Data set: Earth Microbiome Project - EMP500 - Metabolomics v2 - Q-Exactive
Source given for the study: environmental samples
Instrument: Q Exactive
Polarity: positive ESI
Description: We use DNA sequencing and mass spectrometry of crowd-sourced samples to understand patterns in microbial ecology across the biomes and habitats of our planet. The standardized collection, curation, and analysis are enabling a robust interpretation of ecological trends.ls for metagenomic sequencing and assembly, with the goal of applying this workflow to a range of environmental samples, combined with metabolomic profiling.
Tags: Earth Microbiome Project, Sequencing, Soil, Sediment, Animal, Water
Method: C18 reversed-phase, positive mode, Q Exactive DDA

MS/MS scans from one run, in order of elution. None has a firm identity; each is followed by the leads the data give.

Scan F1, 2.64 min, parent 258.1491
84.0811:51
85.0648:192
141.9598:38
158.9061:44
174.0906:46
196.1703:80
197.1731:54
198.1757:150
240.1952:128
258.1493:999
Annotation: By mass alone: 85.0648 C5H9O+, 84.0811 C5H10N+. Often a marker: 84.0811 (lysine or pipecolate immonium); isomers are possible. Formula: undetermined. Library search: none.

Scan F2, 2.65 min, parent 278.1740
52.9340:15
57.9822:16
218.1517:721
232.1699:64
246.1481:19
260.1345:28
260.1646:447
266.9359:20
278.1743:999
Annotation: Losses from the precursor: H2O to 260.1646, C2H4O2 to 218.1517. Formula: undetermined. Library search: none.

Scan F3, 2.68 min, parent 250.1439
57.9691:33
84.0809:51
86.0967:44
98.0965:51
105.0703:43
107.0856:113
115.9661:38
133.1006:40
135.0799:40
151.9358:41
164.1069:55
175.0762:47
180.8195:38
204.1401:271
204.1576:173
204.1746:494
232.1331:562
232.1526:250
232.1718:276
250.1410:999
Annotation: Losses from the precursor: H2O to 232.1331. By mass alone: 164.1069 C10H14NO+, 107.0856 C8H11+, 105.0703 C8H9+, 98.0965 C6H12N+, 86.0967 C5H12N+, 84.0809 C5H10N+. Formula: undetermined. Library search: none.

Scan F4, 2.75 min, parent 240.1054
56.9652:38
90.0371:72
91.0541:58 C7H7+
105.0698:126 C8H9+
108.0475:131
132.0809:53
176.1069:999 C11H14NO+ loss of CH4OS
180.1748:211
222.1480:100
Annotation: Best ion formula, uncertain: C12H18NO2S+. Another ion of the same compound would help confirm this.

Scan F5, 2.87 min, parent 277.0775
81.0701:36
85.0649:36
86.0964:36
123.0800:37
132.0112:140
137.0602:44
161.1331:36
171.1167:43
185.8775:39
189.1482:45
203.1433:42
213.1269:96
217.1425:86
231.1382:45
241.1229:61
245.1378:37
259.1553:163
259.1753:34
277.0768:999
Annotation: By mass alone: 123.0800 C8H11O+, 86.0964 C5H12N+. Often a marker: 86.0964 (leucine or isoleucine immonium); isomers are possible. Formula: undetermined. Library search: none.

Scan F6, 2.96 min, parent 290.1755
60.0813:51 C3H10N+
226.1595:102 C16H20N+ loss of CH2O2 + H2O
230.1546:69 C15H20NO+ loss of C2H4O2
238.7347:25
244.1329:55 C15H18NO2+ loss of C2H6O
244.1706:39
254.1542:88 C17H20NO+ loss of 2 H2O
268.1605:22
272.0997:26
272.1287:145
272.1645:389 C17H22NO2+ loss of H2O
272.2007:185
290.1758:999 C17H24NO3+ (precursor)
Annotation: Best ion formula, uncertain: C17H24NO3+.

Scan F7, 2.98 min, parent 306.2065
72.9366:14
121.0888:15
134.0596:15 C8H8NO+
206.1184:18 C12H16NO2+
224.9633:15
242.1539:43 C16H20NO+ loss of C2H8O2
270.1482:52
270.1838:33
288.0882:16
288.1280:27
288.1591:196
288.1950:281 C18H26NO2+ loss of H2O
306.2058:999 C18H28NO3+ (precursor)
Annotation: C18H28NO3+; most likely C18H27NO3 as [M+H]+. No structure assigned.
Chance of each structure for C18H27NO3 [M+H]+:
Preubetain E, CN1C(CCCCCC(=O)O)CC(O)C1Cc1ccccc1 0.10
CCCCCC(O)C=CCNC(Cc1ccccc1)C(=O)O 0.03
CC(CCC(=O)O)C1CCC2C3CCC(=O)NC3=CCC12C 0.03
not listed 0.84

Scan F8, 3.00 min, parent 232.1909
55.0547:69 C4H7+
67.0546:36
69.0703:70 C5H9+
81.0701:205 C6H9+
83.0859:85 C6H11+
84.0445:46 C4H6NO+
85.0285:98 C4H5O2+
91.0545:26
93.0699:38
95.0856:262 C7H11+
97.0646:31
97.1012:69 C7H13+
102.0553:63 C4H8NO2+
105.0698:61 C8H9+
109.0648:48 C7H9O+
114.1278:538 C7H16N+
119.0855:128 C9H11+
121.1009:53
123.0800:61 C8H11O+
127.0753:28
133.1011:87
135.1167:89 C10H15+ loss of C2H11NO3
137.1326:154 C10H17+ loss of C2H9NO3
161.1325:460 C12H17+ loss of H9NO3
179.1430:235 C12H19O+ loss of 2 H2O + NH3
214.1227:999
214.1799:389 C12H24NO2+ loss of H2O
232.1909:408 C12H26NO3+ (precursor)
Annotation: Ion formula C12H26NO3+; adduct and structure open.
